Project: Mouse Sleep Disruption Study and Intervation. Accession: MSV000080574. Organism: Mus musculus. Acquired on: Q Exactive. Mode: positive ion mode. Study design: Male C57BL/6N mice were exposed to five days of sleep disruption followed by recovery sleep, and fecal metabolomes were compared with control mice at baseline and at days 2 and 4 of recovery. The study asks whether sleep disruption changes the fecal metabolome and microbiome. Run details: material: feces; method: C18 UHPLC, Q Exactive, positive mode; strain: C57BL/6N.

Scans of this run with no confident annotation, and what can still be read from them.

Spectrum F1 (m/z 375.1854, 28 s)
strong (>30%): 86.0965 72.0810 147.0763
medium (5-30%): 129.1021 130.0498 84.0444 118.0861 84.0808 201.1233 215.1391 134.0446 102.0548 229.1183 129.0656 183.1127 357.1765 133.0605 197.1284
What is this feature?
Tentatively Leu-Asp-Gln, CC(C)CC(N)C(=O)NC(CC(=O)O)C(=O)NC(CCC(N)=O)C(=O)O or a related isomer (C15H26N4O7, [M+H]+). Class: Polypeptides. Confidence 0.52.
Annotated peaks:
m/z 72.0810 C4H10N+
m/z 84.0444 C4H6NO+
m/z 84.0808 C5H10N+
m/z 86.0965 C5H12N+
m/z 102.0548 C4H8NO2+
m/z 118.0861 C5H12NO2+
m/z 129.0656 C5H9N2O2+
m/z 129.1021 C6H13N2O+
m/z 130.0498 C5H8NO3+
m/z 133.0605 C4H9N2O3+
m/z 134.0446 C4H8NO4+
m/z 147.0763 C5H11N2O3+
m/z 183.1127 C9H15N2O2+
m/z 197.1284 C10H17N2O2+
m/z 201.1233 C9H17N2O3+
m/z 215.1391 C10H19N2O3+
m/z 229.1183 C10H17N2O4+
m/z 357.1765 C15H25N4O6+ (loss of H2O)
Candidates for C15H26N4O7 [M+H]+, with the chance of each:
Leu-Asp-Gln, CC(C)CC(N)C(=O)NC(CC(=O)O)C(=O)NC(CCC(N)=O)C(=O)O (0.16)
other (0.84)

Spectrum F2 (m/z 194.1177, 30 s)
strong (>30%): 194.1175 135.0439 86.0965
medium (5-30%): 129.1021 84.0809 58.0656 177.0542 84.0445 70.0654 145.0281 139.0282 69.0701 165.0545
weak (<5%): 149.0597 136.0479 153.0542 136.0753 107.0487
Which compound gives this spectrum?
Ion C11H16NO2+, likely [M+H]+ of C11H15NO2; structure open. This scan alone may not settle the call. Confidence 0.76.
Annotated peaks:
m/z 58.0656 C3H8N+
m/z 69.0701 C5H9+
m/z 70.0654 C4H8N+
m/z 84.0445 C4H6NO+
m/z 84.0809 C5H10N+
m/z 86.0965 C5H12N+
m/z 107.0487 C7H7O+ (loss of C4H9NO)
m/z 135.0439 C8H7O2+ (loss of C3H9N)
m/z 136.0753 C8H10NO+ (loss of C3H6O)
m/z 149.0597 C9H9O2+ (loss of C2H7N)
m/z 194.1175 C11H16NO2+ (precursor)

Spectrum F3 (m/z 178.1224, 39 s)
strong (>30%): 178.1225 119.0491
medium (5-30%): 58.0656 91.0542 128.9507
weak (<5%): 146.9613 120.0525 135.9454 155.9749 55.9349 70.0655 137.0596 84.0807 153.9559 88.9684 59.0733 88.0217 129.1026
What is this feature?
Tentatively trimethyl(phenacyl)azanium, C[N+](C)(C)CC(=O)c1ccccc1 or a related isomer (C11H16NO, [M]+). Confidence 0.51.
Annotated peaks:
m/z 58.0656 C3H8N+
m/z 70.0655 C4H8N+
m/z 91.0542 C7H7+ (loss of C4H9NO)
m/z 119.0491 C8H7O+ (loss of C3H9N)
m/z 178.1225 C11H16NO+ (precursor)
Candidates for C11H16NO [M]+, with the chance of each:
trimethyl(phenacyl)azanium, C[N+](C)(C)CC(=O)c1ccccc1 (0.44)
other (0.56)

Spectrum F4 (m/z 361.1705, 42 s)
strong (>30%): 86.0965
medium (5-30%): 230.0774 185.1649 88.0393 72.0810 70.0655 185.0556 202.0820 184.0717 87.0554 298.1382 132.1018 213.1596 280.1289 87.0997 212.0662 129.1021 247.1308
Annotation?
Tentatively Asn-Asp-Ile, CCC(C)C(NC(=O)C(CC(=O)O)NC(=O)C(N)CC(N)=O)C(=O)O or a related isomer (C14H24N4O7, [M+H]+). Class: Polypeptides. Confidence 0.52.
Annotated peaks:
m/z 70.0655 C4H8N+
m/z 72.0810 C4H10N+
m/z 86.0965 C5H12N+
m/z 87.0554 C3H7N2O+
m/z 88.0393 C3H6NO2+
m/z 129.1021 C6H13N2O+
m/z 132.1018 C6H14NO2+
m/z 184.0717 C7H10N3O3+
m/z 185.0556 C7H9N2O4+
m/z 185.1649 C10H21N2O+
m/z 202.0820 C7H12N3O4+
m/z 212.0662 C8H10N3O4+
m/z 213.1596 C11H21N2O2+
m/z 230.0774 C8H12N3O5+
m/z 280.1289 C13H18N3O4+ (loss of CH7NO3)
m/z 298.1382 C13H20N3O5+ (loss of CH5NO2)
Candidates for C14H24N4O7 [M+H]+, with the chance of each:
Asn-Asp-Ile, CCC(C)C(NC(=O)C(CC(=O)O)NC(=O)C(N)CC(N)=O)C(=O)O (0.31)
Asn-Asp-Leu, CC(C)CC(NC(=O)C(CC(=O)O)NC(=O)C(N)CC(N)=O)C(=O)O (0.06)
other (0.63)

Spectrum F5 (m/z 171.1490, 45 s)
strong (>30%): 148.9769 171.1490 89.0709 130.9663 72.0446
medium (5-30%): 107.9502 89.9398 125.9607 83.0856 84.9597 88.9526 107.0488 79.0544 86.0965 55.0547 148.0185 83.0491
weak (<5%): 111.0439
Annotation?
Ion formula probably C9H19N2O+. Some main peaks are unassigned, so the spectrum may be mixed.

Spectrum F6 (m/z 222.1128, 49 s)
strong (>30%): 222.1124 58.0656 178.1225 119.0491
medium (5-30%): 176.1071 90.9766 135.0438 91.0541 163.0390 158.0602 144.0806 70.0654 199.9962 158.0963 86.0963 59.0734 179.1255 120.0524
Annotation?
Ion C12H16NO3+, likely [M+H]+ of C12H15NO3; structure open. Confidence 0.76.
Annotated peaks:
m/z 58.0656 C3H8N+
m/z 70.0654 C4H8N+
m/z 86.0963 C5H12N+
m/z 91.0541 C7H7+
m/z 119.0491 C8H7O+
m/z 135.0438 C8H7O2+ (loss of C4H9NO)
m/z 144.0806 C10H10N+ (loss of C2H6O3)
m/z 158.0602 C10H8NO+ (loss of C2H8O2)
m/z 158.0963 C11H12N+ (loss of CH2O2 + H2O)
m/z 163.0390 C9H7O3+ (loss of C3H9N)
m/z 176.1071 C11H14NO+ (loss of CH2O2)
m/z 178.1225 C11H16NO+ (loss of CO2)
m/z 222.1124 C12H16NO3+ (precursor)

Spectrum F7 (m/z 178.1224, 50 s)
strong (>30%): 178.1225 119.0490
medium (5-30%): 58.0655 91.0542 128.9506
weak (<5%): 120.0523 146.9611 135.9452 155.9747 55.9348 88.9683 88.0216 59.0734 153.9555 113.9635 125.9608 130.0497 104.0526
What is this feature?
Tentatively trimethyl(phenacyl)azanium, C[N+](C)(C)CC(=O)c1ccccc1 or a related isomer (C11H16NO, [M]+). Confidence 0.51.
Annotated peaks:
m/z 58.0655 C3H8N+
m/z 91.0542 C7H7+ (loss of C4H9NO)
m/z 119.0490 C8H7O+ (loss of C3H9N)
m/z 178.1225 C11H16NO+ (precursor)
Candidates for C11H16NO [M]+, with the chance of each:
trimethyl(phenacyl)azanium, C[N+](C)(C)CC(=O)c1ccccc1 (0.44)
other (0.56)

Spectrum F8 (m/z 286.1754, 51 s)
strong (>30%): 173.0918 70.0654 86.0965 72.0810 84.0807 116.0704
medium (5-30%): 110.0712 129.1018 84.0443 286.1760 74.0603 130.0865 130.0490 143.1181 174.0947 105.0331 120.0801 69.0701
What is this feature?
Tentatively CC(C)CC(N)C(=O)NCC(=O)N1CCCC1C(=O)O or a related isomer (C13H23N3O4, [M+H]+). Confidence 0.50.
Annotated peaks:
m/z 69.0701 C5H9+
m/z 70.0654 C4H8N+
m/z 72.0810 C4H10N+
m/z 74.0603 C3H8NO+
m/z 84.0443 C4H6NO+
m/z 84.0807 C5H10N+
m/z 86.0965 C5H12N+
m/z 105.0331 C7H5O+
m/z 110.0712 C5H8N3+
m/z 116.0704 C5H10NO2+
m/z 120.0801 C8H10N+
m/z 129.1018 C6H13N2O+
m/z 130.0490 C5H8NO3+
m/z 130.0865 C6H12NO2+
m/z 143.1181 C7H15N2O+
m/z 173.0918 C7H13N2O3+
m/z 286.1760 C13H24N3O4+ (precursor)
Candidates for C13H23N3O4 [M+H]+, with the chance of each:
Ile-Gly-Pro, CCC(C)C(N)C(=O)NCC(=O)N1CCCC1C(=O)O (0.10)
CC(C)CC(N)C(=O)NCC(=O)N1CCCC1C(=O)O (0.08)
other (0.82)
